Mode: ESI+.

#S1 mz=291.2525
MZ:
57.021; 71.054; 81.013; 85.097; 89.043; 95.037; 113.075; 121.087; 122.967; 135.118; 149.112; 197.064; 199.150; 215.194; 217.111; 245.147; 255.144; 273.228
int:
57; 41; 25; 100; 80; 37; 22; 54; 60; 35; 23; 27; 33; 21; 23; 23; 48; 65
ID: No confident formula. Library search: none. Eluted at 14.7 min.

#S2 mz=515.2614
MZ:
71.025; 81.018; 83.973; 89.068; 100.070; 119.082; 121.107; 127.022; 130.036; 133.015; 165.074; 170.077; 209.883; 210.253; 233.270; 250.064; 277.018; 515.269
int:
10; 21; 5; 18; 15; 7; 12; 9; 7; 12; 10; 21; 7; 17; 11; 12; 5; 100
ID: No confident formula. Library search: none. Eluted at 14.6 min.

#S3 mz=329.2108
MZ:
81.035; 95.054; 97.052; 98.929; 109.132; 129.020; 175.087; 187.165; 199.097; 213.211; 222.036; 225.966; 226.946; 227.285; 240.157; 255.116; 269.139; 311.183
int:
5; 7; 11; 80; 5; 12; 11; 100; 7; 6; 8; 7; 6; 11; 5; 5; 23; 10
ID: Tentative composition C21H29O3+. A better scan would help confirm this. Much of the strong signal is not assigned to this ion. Eluted at 14.6 min.

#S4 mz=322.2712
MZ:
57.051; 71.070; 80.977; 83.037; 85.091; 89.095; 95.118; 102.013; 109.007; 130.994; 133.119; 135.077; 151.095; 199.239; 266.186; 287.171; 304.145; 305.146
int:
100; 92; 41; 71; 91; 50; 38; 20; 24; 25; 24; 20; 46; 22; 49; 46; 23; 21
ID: Tentative composition C18H37NNaO2+. Another ion of the same compound would help confirm this. Eluted at 14.8 min.

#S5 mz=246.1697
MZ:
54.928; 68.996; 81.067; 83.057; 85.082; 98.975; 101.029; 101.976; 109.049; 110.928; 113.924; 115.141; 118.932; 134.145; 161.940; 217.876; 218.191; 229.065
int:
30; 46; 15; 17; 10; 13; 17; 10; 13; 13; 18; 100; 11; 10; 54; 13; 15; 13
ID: Tentative composition C12H24NO4+. Much of the strong signal is not assigned to this ion. Eluted at 14.7 min.

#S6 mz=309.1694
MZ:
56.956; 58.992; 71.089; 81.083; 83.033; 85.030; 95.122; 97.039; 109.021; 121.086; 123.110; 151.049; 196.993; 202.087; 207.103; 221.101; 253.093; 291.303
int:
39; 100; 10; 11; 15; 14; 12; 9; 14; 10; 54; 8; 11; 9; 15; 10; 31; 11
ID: No confident formula. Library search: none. Eluted at 14.5 min.

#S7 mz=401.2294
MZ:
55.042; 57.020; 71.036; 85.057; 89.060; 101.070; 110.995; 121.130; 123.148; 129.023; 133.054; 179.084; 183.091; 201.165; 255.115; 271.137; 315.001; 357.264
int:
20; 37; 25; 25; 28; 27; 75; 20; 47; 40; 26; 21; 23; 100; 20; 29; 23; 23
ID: No confident formula. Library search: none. Eluted at 14.8 min.

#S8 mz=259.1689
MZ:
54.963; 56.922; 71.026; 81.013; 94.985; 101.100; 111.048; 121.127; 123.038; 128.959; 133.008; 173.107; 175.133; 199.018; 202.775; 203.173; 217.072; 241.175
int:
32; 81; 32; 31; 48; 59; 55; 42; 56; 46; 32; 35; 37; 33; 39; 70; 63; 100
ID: No confident formula. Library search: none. Eluted at 14.5 min.

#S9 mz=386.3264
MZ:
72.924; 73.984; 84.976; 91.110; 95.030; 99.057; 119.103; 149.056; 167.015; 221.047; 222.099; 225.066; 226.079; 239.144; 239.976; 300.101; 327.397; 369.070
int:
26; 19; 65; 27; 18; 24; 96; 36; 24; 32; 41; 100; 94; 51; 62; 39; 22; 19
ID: Tentative composition C22H44NO4+. Much of the strong signal is not assigned to this ion. Eluted at 14.5 min.

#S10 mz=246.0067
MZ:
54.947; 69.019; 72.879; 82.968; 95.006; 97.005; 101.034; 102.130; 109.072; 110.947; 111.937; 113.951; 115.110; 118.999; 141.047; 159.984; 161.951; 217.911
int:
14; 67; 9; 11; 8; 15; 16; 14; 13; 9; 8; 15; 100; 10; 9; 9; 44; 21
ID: No confident formula. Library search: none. Eluted at 14.7 min.

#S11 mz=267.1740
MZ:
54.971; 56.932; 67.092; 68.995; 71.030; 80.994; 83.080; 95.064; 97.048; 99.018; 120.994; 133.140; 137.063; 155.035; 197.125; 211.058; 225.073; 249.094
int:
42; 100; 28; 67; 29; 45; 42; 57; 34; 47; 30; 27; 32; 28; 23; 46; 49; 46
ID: No confident formula. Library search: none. Eluted at 14.7 min.

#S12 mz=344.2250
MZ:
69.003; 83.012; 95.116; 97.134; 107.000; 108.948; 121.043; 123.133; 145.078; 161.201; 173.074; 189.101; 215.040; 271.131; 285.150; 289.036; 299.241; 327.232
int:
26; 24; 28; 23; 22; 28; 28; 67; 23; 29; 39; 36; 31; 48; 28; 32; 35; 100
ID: Losses from the precursor: C3H9N to 285.150. No confident formula. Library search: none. Eluted at 14.5 min.

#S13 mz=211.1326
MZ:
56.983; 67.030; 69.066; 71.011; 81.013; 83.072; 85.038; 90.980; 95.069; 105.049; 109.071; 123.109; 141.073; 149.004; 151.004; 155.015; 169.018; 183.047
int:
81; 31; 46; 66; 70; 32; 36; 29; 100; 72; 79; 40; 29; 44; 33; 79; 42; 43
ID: No confident formula. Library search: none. Eluted at 14.5 min.

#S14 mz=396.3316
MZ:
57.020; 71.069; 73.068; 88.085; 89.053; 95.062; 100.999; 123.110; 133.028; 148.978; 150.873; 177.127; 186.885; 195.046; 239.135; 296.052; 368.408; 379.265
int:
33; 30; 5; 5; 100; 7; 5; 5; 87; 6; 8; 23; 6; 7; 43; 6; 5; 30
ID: Tentative composition C20H46NO6+. A better scan would help confirm this. Eluted at 14.5 min.

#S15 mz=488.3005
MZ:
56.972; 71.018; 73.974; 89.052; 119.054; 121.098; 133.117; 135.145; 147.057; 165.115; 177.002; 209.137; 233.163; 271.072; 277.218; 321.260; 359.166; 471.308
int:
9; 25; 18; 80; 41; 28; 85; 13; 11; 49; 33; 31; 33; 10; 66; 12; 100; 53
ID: Tentative composition C28H42NO6+. Much of the strong signal is not assigned to this ion. Eluted at 14.6 min.

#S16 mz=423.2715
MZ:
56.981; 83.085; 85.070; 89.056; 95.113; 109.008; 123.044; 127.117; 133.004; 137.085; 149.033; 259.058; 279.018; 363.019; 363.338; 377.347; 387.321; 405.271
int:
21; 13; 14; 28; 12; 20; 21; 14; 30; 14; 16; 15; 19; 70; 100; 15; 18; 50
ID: No confident formula. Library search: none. Eluted at 14.7 min.

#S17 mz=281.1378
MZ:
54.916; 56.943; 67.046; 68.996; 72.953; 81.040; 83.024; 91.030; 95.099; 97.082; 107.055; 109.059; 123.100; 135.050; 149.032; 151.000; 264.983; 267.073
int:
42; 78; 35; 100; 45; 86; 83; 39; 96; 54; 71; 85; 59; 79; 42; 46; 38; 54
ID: No confident formula. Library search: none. Eluted at 14.5 min.

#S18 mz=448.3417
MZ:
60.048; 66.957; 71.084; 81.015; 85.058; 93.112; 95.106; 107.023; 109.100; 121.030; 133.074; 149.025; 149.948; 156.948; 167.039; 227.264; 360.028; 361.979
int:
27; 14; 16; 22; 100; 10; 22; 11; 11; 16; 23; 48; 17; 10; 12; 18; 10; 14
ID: Tentative composition C27H46NO4+. Eluted at 14.5 min.

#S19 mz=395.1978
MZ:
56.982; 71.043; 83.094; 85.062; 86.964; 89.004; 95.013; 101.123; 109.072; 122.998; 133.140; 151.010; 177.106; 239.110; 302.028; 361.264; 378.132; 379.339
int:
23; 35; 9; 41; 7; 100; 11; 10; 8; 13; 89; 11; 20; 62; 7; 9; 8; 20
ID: No confident formula. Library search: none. Eluted at 14.5 min.

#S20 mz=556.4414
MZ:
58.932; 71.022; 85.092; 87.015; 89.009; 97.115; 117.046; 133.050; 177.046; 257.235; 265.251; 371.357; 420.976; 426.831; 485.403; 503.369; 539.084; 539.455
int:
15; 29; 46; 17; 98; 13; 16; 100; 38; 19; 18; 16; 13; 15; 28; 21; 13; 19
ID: Tentative composition C28H62NO9+. A better scan would help confirm this. Much of the strong signal is not assigned to this ion. Eluted at 14.5 min.

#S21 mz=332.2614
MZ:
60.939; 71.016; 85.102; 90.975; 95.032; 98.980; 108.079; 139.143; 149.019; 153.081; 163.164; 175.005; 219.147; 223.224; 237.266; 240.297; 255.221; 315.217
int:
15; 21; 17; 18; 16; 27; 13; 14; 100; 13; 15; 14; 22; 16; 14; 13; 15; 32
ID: No confident formula. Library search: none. Eluted at 14.8 min.

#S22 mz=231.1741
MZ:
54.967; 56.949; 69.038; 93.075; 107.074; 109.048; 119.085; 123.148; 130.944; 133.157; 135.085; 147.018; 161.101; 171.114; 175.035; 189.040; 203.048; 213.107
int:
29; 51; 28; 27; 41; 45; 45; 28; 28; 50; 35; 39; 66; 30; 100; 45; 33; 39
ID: No confident formula. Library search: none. Eluted at 14.6 min.

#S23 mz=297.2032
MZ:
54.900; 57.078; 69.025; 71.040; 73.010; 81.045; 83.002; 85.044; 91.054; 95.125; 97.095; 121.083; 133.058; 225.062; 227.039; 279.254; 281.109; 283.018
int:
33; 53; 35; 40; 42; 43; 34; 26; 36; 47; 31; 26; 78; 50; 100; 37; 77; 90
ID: No confident formula. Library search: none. Eluted at 14.7 min.

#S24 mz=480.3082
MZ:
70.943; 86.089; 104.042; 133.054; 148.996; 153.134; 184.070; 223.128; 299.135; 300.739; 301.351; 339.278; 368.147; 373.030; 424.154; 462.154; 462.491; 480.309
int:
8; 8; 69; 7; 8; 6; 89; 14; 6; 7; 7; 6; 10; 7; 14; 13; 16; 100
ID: Tentative composition C23H47NO7P+. Eluted at 14.4 min.

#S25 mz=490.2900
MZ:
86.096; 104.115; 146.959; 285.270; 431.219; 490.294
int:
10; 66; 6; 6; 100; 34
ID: Tentative composition C22H46NNaO7P+. Eluted at 14.5 min.

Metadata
Organism or sample type: Homo sapiens
MS platform: Orbitrap Eclipse
Material: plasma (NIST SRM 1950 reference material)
Method: MS/MS in quadrupole linear ion trap
Study: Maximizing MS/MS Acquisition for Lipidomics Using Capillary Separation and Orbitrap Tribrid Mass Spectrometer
